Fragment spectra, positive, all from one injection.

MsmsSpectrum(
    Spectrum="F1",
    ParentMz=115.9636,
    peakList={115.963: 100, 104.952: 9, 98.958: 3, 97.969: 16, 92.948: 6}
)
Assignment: Likely inorganic or metal-containing ion. A better scan would help confirm this. (p = 0.73). Eluted at 10.0 min.

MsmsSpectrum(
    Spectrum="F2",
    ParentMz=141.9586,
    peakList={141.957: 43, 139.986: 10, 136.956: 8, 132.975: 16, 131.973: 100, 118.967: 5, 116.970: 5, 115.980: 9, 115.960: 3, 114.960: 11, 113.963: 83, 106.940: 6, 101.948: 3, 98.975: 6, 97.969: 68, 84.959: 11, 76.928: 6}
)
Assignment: Likely inorganic or metal-containing ion. (p = 0.80). Eluted at 10.0 min.

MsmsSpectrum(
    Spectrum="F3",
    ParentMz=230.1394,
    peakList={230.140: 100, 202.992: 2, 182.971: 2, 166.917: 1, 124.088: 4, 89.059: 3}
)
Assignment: Ion formula probably C12H16N5+. Another ion of the same compound would help confirm this. Eluted at 10.0 min.

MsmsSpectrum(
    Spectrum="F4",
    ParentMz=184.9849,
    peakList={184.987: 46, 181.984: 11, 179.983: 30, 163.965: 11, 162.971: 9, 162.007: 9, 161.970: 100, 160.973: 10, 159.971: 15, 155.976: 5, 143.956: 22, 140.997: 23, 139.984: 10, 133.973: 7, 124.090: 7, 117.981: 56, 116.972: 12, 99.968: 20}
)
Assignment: Likely inorganic or metal-containing ion. (p = 0.80). Eluted at 10.0 min.

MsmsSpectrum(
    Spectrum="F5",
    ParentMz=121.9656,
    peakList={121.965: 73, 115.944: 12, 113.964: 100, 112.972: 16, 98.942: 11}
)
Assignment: Likely inorganic or metal-containing ion. A better scan would help confirm this. (p = 0.73). Eluted at 10.0 min.

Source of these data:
Species: Homo sapiens
Instrument: maXis
Preparation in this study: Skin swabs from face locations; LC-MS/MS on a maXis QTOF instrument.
This injection: material: facial skin swab; time: day 14, 4 hours after use; treatment: Colgate facial cleanser
Study: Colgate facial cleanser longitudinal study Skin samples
